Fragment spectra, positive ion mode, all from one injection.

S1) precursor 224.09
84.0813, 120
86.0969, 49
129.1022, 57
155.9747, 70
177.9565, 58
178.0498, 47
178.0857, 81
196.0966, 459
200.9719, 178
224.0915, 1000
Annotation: Fragments with one fitting formula: 86.0969 C5H12N+, 84.0813 C5H10N+. tR 166 s.

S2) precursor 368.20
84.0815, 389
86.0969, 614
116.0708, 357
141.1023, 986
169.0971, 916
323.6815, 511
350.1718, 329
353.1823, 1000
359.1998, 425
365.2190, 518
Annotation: Fragments with one fitting formula: 116.0708 C5H10NO2+, 86.0969 C5H12N+, 84.0815 C5H10N+. tR 162 s.

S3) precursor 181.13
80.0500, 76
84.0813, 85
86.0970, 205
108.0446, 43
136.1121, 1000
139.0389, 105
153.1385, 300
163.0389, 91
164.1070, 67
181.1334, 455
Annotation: Fragments with one fitting formula: 86.0970 C5H12N+, 84.0813 C5H10N+. tR 162 s.

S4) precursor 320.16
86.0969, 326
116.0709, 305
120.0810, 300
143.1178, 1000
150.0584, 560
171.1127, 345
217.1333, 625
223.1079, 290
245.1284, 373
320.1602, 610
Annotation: Fragments with one fitting formula: 120.0810 C8H10N+, 116.0709 C5H10NO2+, 86.0969 C5H12N+. tR 164 s.

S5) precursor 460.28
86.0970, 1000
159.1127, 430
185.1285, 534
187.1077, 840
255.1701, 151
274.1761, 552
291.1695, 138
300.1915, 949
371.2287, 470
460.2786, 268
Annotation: Fragments with one fitting formula: 86.0970 C5H12N+. tR 162 s.

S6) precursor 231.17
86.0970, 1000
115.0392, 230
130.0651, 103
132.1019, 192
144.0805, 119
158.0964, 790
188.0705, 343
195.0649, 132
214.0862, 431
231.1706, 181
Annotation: Fragments with one fitting formula: 115.0392 C5H7O3+, 86.0970 C5H12N+. tR 163 s.

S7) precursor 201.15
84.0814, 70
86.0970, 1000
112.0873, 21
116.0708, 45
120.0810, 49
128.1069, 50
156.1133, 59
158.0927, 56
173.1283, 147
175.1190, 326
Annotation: No confident match or formula. tR 161 s.

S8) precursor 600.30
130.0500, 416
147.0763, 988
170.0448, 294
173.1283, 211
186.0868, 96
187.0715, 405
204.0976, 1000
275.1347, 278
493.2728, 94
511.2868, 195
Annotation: Fragments with one fitting formula: 147.0763 C5H11N2O3+, 130.0500 C5H8NO3+. tR 166 s.

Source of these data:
Organism or sample type: Homo sapiens
MS platform: Q Exactive
Sample: material: feces; method: Q Exactive
Title: AMG SeedGrant
Tags: fecal, American gut, uk gut
